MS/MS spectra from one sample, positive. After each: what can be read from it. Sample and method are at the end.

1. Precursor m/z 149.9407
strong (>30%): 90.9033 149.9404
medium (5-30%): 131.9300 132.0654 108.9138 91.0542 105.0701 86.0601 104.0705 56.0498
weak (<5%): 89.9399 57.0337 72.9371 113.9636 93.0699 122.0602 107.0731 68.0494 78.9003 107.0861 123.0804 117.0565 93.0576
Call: Probably not a sample metabolite as such: iron adduct ion, FeC2H5NOCl+. Elutes at 2.0 min.

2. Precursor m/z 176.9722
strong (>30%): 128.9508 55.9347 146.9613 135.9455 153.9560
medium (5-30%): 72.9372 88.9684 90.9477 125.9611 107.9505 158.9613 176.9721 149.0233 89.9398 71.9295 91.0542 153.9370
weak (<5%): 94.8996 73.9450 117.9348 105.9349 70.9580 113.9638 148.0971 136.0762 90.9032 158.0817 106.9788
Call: Likely inorganic or metal-containing ion. Elutes at 2.0 min.

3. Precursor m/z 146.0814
strong (>30%): 146.0813 [precursor]
medium (5-30%): 100.0759 [C5H10NO+ loss of CH2O2] 57.0338 [C3H5O+ loss of C3H7NO2] 118.0652 116.0707 [C5H10NO2+ loss of CH2O] 86.0599 [C4H8NO+ loss of C2H4O2] 123.9646
weak (<5%): 56.0498 [C3H6N+ loss of C3H6O3] 82.0649 [C5H8N+ loss of CH2O2 + H2O] 118.9673 98.0601 [C5H8NO+ loss of CH4O2] 128.0710 [C6H10NO2+ loss of H2O] 87.0440 [C4H7O2+ loss of C2H5NO] 91.0545 70.0652 [C4H8N+ loss of C2H4O3] 68.0499 [C4H6N+ loss of C2H6O3] 128.9510 90.9475 55.9346 58.0655 [C3H8N+ loss of C3H4O3] 64.9273 87.9444 84.0447 [C4H6NO+ loss of C2H6O2]
Call: Likely formula C6H11NO3 ([M+H]+, ion C6H12NO3+). Elutes at 2.0 min.

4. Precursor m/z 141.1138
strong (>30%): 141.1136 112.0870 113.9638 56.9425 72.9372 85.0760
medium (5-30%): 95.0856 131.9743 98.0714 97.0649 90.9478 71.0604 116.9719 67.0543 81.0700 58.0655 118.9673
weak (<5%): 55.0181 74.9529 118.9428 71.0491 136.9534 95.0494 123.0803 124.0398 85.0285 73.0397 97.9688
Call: [M+H]+ of C6H12N4; best candidate, uncertain: Methenamine, C1N2CN3CN1CN(C2)C3. Elutes at 2.0 min.

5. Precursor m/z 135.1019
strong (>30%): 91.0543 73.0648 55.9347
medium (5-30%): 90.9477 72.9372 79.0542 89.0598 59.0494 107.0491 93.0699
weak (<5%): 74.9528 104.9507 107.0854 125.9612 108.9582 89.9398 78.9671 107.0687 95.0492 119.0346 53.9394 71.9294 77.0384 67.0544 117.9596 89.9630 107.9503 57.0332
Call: Ion formula C6H15O3+; adduct and structure open. Much of the strong signal is not assigned to this ion. Elutes at 2.0 min.

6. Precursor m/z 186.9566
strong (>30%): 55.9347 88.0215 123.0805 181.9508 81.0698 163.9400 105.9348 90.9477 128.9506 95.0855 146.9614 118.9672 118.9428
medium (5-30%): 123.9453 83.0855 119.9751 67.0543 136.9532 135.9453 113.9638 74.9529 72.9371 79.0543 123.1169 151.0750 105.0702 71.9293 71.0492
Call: Likely inorganic or metal-containing ion. Elutes at 2.0 min.

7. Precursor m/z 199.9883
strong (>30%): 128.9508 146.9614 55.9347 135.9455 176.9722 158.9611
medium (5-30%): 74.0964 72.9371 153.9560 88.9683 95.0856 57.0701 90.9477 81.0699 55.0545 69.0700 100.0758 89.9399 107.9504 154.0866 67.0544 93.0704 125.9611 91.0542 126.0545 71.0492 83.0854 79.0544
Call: Likely inorganic or metal-containing ion. Elutes at 2.1 min.

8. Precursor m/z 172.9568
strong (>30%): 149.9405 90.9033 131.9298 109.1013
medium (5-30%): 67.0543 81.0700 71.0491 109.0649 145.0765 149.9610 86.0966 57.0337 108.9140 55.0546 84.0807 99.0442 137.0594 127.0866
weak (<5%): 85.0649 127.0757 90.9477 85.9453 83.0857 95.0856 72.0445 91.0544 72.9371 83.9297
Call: Probably not a sample metabolite as such: iron adduct ion, FeC4H6N2Cl+. Elutes at 2.1 min.

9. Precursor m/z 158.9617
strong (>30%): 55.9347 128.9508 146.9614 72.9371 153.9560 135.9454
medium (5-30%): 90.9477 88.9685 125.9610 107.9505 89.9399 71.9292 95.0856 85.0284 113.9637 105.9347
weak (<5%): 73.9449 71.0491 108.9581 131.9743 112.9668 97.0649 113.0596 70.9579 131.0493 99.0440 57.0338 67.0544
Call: Likely inorganic or metal-containing ion. Elutes at 2.1 min.

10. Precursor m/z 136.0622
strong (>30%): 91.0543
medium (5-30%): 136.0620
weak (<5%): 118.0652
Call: Tentative composition C5H6N5+. Much of the strong signal is not assigned to this ion. Elutes at 2.1 min.

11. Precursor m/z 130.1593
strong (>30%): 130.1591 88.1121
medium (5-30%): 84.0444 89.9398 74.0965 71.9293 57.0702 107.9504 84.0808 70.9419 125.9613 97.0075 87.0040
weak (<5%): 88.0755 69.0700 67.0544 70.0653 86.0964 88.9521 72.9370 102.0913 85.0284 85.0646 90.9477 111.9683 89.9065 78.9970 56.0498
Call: Tentative composition C8H20N+. Elutes at 2.1 min.

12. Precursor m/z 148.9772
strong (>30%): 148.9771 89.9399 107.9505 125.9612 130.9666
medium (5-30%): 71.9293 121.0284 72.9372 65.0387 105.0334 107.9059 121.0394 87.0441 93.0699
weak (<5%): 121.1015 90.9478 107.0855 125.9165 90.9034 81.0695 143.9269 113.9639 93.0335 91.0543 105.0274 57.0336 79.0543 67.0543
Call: Likely inorganic or metal-containing ion. Elutes at 2.1 min.

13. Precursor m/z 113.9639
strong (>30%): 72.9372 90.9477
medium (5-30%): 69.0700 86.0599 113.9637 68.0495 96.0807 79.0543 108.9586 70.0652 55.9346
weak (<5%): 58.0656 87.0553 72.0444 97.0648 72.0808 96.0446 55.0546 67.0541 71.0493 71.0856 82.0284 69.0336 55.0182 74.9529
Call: Probably not a sample metabolite as such: iron adduct ion, FeC2H4NO+. Elutes at 2.1 min.

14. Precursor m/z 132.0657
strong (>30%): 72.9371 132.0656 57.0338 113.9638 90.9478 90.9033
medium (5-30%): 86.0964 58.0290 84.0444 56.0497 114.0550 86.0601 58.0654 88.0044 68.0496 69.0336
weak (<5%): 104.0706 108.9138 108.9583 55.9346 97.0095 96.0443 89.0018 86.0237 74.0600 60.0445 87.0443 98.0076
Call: Likely formula C5H9NO3 ([M+H]+, ion C5H10NO3+). Much of the strong signal is not assigned to this ion. Elutes at 2.1 min.

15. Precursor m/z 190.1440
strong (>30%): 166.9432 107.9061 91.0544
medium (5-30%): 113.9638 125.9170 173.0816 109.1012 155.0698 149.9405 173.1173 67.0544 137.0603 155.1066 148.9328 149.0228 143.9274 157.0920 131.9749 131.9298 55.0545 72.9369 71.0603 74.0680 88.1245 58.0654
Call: Likely formula C9H16O3 ([M+NH4]+, ion C9H20NO3+). Much of the strong signal is not assigned to this ion. Elutes at 2.1 min.

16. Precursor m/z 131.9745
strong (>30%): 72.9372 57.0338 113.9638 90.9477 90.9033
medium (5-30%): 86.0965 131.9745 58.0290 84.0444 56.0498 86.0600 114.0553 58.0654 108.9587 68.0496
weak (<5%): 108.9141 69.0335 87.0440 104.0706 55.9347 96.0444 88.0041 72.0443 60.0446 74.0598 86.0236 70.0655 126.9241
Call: Probably not a sample metabolite as such: iron adduct ion, FeC2H6NO2+. Elutes at 2.1 min.

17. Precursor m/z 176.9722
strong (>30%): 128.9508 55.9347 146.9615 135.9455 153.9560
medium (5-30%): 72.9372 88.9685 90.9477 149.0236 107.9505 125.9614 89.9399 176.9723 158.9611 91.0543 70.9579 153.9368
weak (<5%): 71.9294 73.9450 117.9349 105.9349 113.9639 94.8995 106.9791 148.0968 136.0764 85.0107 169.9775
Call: Likely inorganic or metal-containing ion. Elutes at 2.1 min.

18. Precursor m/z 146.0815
strong (>30%): 146.0812 [precursor]
medium (5-30%): 100.0757 [C5H10NO+ loss of CH2O2] 57.0338 [C3H5O+ loss of C3H7NO2] 118.0652 86.0598 [C4H8NO+ loss of C2H4O2] 116.0706 [C5H10NO2+ loss of CH2O]
weak (<5%): 123.9644 82.0651 [C5H8N+ loss of CH2O2 + H2O] 118.9672 56.0498 [C3H6N+ loss of C3H6O3] 128.0708 [C6H10NO2+ loss of H2O] 118.0859 [C5H12NO2+ loss of CO] 69.0336 [C4H5O+ loss of C2H7NO2] 98.0602 [C5H8NO+ loss of CH4O2] 68.0493 [C4H6N+ loss of C2H6O3] 55.9347 71.0492 [C4H7O+ loss of C2H5NO2] 64.9273 58.0655 [C3H8N+ loss of C3H4O3] 72.0808 [C4H10N+ loss of C2H2O3] 70.0650 [C4H8N+ loss of C2H4O3] 101.0588 [C5H9O2+ loss of CH3NO] 88.0761 [C4H10NO+ loss of C2H2O2]
Call: Likely formula C6H11NO3 ([M+H]+, ion C6H12NO3+). Elutes at 2.1 min.

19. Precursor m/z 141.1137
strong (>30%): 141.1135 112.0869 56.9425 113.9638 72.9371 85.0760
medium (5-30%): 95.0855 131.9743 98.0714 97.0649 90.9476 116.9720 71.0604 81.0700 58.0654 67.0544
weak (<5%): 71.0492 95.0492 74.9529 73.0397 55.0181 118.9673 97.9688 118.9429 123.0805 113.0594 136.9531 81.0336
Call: [M+H]+ of C6H12N4; best candidate, uncertain: Methenamine, C1N2CN3CN1CN(C2)C3. Elutes at 2.1 min.

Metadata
Species: Mus musculus
Instrument: Q Exactive
Run details: strain: C57BL/6J; method: Q Exactive; material: feces
Data set: Hyperglycemic Gut Antibiotic Resilience
Tags: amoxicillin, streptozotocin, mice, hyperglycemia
